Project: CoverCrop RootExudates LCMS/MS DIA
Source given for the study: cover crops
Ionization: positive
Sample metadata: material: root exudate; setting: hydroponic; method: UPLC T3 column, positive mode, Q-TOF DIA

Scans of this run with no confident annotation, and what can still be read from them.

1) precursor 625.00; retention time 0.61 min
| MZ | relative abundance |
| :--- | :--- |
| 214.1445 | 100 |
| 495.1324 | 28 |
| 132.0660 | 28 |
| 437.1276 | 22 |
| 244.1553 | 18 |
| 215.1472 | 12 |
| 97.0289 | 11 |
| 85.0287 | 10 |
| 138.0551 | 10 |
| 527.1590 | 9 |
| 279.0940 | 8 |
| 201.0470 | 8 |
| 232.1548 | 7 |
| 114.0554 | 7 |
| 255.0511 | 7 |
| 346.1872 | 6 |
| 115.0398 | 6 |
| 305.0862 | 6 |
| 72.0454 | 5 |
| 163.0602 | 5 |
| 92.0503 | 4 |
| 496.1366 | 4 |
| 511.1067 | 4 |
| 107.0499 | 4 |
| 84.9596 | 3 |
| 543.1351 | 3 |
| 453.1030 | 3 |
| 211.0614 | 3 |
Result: Reads as inorganic or metal-containing ion. A better scan would help confirm this.

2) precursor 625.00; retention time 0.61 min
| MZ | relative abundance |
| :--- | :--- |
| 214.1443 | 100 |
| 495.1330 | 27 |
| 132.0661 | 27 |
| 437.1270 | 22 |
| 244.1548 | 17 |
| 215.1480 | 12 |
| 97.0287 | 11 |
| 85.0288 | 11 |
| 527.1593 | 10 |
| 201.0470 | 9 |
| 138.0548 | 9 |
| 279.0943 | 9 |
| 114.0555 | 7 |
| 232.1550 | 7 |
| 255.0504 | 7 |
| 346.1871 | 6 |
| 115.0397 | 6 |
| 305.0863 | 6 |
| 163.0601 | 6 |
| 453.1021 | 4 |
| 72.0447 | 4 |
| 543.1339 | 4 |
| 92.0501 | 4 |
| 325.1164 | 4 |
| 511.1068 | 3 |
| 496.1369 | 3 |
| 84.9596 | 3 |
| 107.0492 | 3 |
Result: Reads as inorganic or metal-containing ion. A better scan would help confirm this.

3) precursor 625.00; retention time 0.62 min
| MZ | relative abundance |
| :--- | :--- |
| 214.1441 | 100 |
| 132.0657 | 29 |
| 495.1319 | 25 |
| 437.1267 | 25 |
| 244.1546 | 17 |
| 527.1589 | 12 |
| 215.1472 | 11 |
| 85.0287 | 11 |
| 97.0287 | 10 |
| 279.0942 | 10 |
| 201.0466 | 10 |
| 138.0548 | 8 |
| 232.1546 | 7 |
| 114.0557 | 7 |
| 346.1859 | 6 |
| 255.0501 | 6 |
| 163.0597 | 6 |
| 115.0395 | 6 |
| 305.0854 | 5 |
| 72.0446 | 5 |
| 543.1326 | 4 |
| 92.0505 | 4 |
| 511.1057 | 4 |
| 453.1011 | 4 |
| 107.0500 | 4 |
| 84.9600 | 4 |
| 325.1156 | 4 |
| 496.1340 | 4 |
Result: Reads as inorganic or metal-containing ion. A better scan would help confirm this.
